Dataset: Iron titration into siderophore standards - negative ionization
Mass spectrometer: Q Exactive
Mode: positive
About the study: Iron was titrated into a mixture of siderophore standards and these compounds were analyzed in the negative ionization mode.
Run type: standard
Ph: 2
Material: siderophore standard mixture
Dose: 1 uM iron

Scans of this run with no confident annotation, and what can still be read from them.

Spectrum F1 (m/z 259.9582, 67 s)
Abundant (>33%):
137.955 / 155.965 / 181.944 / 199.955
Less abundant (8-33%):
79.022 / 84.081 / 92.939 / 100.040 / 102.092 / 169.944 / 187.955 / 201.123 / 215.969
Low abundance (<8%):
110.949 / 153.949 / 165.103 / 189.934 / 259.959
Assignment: Reads as inorganic or metal-containing ion.

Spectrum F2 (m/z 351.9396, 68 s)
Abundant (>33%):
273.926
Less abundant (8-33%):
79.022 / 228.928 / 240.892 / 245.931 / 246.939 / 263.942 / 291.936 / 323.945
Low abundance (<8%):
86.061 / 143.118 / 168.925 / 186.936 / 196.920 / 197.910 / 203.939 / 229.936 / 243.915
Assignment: Reads as inorganic or metal-containing ion.

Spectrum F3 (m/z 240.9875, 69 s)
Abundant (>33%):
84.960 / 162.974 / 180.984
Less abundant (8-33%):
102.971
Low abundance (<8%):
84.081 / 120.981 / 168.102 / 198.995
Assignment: Reads as inorganic or metal-containing ion.

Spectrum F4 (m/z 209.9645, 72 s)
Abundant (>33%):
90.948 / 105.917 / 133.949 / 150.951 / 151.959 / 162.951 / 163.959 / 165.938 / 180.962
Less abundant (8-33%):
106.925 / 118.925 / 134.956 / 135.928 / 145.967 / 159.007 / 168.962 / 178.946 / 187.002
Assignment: Reads as inorganic or metal-containing ion.

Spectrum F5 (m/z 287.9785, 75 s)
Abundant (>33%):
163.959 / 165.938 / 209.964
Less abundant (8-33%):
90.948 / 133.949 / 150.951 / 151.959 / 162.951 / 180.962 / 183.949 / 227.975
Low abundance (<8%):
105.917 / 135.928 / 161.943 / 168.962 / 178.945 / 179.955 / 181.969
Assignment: Reads as inorganic or metal-containing ion.

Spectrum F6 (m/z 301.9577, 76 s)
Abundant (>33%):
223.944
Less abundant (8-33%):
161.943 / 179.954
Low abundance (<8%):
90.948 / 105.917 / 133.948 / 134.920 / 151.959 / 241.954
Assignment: Reads as inorganic or metal-containing ion.

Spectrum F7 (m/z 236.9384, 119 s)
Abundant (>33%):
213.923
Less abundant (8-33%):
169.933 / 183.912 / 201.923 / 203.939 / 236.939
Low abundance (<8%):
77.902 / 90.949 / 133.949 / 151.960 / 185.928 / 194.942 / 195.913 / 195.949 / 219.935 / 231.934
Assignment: Reads as inorganic or metal-containing ion.

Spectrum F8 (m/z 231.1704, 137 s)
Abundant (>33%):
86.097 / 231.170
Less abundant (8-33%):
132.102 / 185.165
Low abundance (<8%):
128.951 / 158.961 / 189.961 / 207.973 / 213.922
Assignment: Ion C11H23N2O3+, likely [M+H]+ of C11H22N2O3; structure open.
Assigned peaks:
m/z 231.170 C11H23N2O3+ precursor
m/z 185.165 C10H21N2O+
m/z 132.102 C6H14NO2+
m/z 86.097 C5H12N+
Structure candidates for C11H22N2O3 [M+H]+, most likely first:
30% CCCCNCC(=O)NC(C(=O)O)C(C)C
12% Leucylvaline, CC(C)CC(N)C(=O)NC(C(=O)O)C(C)C
7% H-Ile-Val-OH, CCC(C)C(N)C(=O)NC(C(=O)O)C(C)C
4% Valylleucine, CC(C)CC(NC(=O)C(N)C(C)C)C(=O)O
47% none of these

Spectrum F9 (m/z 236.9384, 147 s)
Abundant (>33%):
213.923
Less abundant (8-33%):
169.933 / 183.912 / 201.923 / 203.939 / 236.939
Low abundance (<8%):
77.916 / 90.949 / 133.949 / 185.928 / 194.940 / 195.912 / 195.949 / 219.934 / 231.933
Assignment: Reads as inorganic or metal-containing ion.

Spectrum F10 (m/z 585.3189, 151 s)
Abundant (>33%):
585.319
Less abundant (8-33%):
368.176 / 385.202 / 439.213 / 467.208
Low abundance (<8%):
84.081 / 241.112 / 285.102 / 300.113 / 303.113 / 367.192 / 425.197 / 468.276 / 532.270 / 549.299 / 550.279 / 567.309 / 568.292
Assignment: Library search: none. Formula: undetermined. Losses from the precursor: NH3 to 568.292, H2O to 567.309.

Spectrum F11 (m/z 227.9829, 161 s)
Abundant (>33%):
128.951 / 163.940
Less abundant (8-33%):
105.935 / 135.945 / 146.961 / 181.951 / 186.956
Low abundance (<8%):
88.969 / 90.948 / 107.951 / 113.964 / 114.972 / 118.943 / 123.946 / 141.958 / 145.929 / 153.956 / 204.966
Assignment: Reads as inorganic or metal-containing ion.

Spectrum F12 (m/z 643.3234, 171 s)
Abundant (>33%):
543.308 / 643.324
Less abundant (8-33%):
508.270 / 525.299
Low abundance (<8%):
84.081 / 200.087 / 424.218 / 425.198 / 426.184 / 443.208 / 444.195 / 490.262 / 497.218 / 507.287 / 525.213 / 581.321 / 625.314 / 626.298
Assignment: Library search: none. Formula: undetermined. Losses from the precursor: H2O to 625.314.

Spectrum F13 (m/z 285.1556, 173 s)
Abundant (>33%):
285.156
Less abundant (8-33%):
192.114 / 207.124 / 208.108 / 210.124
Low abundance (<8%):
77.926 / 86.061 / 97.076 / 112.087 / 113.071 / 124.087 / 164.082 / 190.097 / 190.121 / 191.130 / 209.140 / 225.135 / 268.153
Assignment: Best ion formula, uncertain: C12H21N4O4+.
Assigned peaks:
m/z 285.156 C12H21N4O4+ precursor
m/z 268.153 C12H20N4O3+•
m/z 225.135 C10H17N4O2+
m/z 210.124 C10H16N3O2+
m/z 209.140 C10H17N4O+
m/z 208.108 C10H14N3O2+
m/z 207.124 C10H15N4O+
m/z 192.114 C10H14N3O+
m/z 191.130 C10H15N4+
m/z 190.121 C10H14N4+•
m/z 190.097 C10H12N3O+
m/z 164.082 C8H10N3O+
m/z 124.087 C6H10N3+
m/z 113.071 C5H9N2O+
m/z 112.087 C5H10N3+
m/z 97.076 C5H9N2+
m/z 86.061 C4H8NO+

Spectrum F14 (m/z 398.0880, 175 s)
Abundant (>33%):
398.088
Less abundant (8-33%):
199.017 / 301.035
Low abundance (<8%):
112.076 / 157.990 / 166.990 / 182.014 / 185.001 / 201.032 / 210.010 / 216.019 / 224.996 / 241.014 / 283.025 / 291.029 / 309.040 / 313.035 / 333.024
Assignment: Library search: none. Formula: undetermined. Fragments with one fitting formula: 112.076 C6H10NO+.

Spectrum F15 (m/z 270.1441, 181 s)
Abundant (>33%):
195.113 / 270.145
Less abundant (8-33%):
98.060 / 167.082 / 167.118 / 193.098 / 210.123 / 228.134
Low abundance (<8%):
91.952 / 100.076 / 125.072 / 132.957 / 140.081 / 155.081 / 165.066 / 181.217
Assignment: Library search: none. Formula: undetermined. Losses from the precursor: C2H2O to 228.134, C2H4O2 to 210.123, C2H5NO2 to 195.113. Fragments with one fitting formula: 167.118 C9H15N2O+, 167.082 C8H11N2O2+, 98.060 C5H8NO+.

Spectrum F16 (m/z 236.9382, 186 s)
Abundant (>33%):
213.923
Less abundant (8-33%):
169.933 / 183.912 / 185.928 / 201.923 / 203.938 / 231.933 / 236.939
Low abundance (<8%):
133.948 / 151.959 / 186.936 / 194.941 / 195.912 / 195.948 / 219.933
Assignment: Reads as inorganic or metal-containing ion.

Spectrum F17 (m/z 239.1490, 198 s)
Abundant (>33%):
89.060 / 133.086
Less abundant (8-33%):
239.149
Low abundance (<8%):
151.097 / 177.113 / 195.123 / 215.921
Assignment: [M+H]+ of C10H22O6, probably pentaethylene glycol, OCCOCCOCCOCCOCCO.
Assigned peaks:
m/z 239.149 C10H23O6+ precursor
m/z 133.086 C6H13O3+ from *CCOCCOCCO
m/z 89.060 C4H9O2+ from *CCOCCO
Structure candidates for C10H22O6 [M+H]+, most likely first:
90% pentaethylene glycol, OCCOCCOCCOCCOCCO
10% none of these

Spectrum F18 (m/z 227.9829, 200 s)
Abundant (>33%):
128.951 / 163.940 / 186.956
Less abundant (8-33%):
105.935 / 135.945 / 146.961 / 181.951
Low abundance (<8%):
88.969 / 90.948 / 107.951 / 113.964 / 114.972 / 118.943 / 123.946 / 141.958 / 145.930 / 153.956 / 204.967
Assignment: Reads as inorganic or metal-containing ion.

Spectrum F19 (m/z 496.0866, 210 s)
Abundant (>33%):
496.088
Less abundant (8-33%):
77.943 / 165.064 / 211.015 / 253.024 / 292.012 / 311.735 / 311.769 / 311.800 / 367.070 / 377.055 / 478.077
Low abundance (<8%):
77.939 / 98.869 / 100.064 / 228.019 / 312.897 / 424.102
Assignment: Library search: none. Formula: undetermined. Losses from the precursor: H2O to 478.077.

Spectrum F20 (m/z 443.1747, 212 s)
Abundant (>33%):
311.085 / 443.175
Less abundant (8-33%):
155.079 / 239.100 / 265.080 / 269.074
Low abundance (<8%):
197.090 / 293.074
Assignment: [M+Na]+ of C16H28N4O9, probably Schizokinen, CC(=O)N(O)CCCNC(=O)CC(O)(CC(=O)NCCCN(O)C(C)=O)C(=O)O.
Assigned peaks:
m/z 443.175 C16H28N4NaO9+ precursor
m/z 311.085 C11H16N2NaO7+
m/z 293.074 C11H14N2NaO6+
m/z 269.074 C9H14N2NaO6+
m/z 265.080 C10H14N2NaO5+
m/z 239.100 C9H16N2NaO4+
m/z 197.090 C7H14N2NaO3+
m/z 155.079 C5H12N2NaO2+
Structure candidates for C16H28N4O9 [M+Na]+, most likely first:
72% Schizokinen, CC(=O)N(O)CCCNC(=O)CC(O)(CC(=O)NCCCN(O)C(C)=O)C(=O)O
6% CC(CCN(O)C=O)NC(=O)CC(O)(CC(=O)NC(C)CCN(O)C=O)C(=O)O
22% none of these

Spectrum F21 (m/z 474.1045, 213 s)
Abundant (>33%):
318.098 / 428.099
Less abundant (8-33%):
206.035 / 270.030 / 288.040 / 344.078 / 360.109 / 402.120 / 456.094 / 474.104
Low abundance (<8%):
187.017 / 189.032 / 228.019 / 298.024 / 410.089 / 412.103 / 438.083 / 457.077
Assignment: Reads as metal adduct ion.

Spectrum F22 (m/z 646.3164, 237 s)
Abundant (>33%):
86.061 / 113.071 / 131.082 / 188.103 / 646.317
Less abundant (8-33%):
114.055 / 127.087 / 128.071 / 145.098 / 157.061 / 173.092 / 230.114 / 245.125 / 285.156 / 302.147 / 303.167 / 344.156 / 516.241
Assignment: Best ion formula, uncertain: C25H44N9O11+.
Assigned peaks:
m/z 646.317 C25H44N9O11+ precursor
m/z 516.241 C20H34N7O9+
m/z 302.147 C12H16N9O+
m/z 245.125 C9H17N4O4+
m/z 230.114 C9H16N3O4+
m/z 188.103 C7H14N3O3+
m/z 173.092 C7H13N2O3+
m/z 157.061 C6H9N2O3+
m/z 145.098 C6H13N2O2+
m/z 131.082 C5H11N2O2+
m/z 128.071 C6H10NO2+
m/z 127.087 C6H11N2O+
m/z 114.055 C5H8NO2+
m/z 113.071 C5H9N2O+
m/z 86.061 C4H8NO+

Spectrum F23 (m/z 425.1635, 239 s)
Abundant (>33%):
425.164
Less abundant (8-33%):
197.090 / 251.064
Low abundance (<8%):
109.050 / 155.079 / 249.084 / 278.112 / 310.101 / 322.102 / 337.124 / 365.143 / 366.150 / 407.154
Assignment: [M+Na]+ of C16H26N4O8, probably CC(=O)N(O)CCCNC(=O)CC1(O)CC(=O)N(CCCN(O)C(C)=O)C1=O.
Assigned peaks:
m/z 425.164 C16H26N4NaO8+ precursor
m/z 407.154 C16H24N4NaO7+
m/z 365.143 C14H22N4NaO6+
m/z 322.102 C12H17N3NaO6+
m/z 310.101 C11H17N3NaO6+
m/z 251.064 C9H12N2NaO5+
m/z 197.090 C7H14N2NaO3+
m/z 155.079 C5H12N2NaO2+
Structure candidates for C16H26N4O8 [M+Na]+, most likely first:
77% CC(=O)N(O)CCCNC(=O)CC1(O)CC(=O)N(CCCN(O)C(C)=O)C1=O
23% none of these

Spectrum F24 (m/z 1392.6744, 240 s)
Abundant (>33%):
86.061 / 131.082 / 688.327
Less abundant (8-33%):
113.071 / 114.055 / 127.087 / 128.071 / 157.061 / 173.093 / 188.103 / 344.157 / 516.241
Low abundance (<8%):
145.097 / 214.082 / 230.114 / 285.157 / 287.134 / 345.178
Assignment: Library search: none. Formula: undetermined. Fragments with one fitting formula: 173.093 C7H13N2O3+, 157.061 C6H9N2O3+, 145.097 C6H13N2O2+, 131.082 C5H11N2O2+, 128.071 C6H10NO2+, 127.087 C6H11N2O+, 114.055 C5H8NO2+, 113.071 C5H9N2O+.

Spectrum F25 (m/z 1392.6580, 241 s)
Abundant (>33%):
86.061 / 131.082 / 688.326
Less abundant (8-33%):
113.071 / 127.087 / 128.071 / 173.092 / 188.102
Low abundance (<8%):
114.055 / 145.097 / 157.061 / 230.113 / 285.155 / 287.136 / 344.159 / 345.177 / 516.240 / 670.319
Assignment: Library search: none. Formula: undetermined. Fragments with one fitting formula: 173.092 C7H13N2O3+, 157.061 C6H9N2O3+, 145.097 C6H13N2O2+, 131.082 C5H11N2O2+, 128.071 C6H10NO2+, 127.087 C6H11N2O+, 113.071 C5H9N2O+.
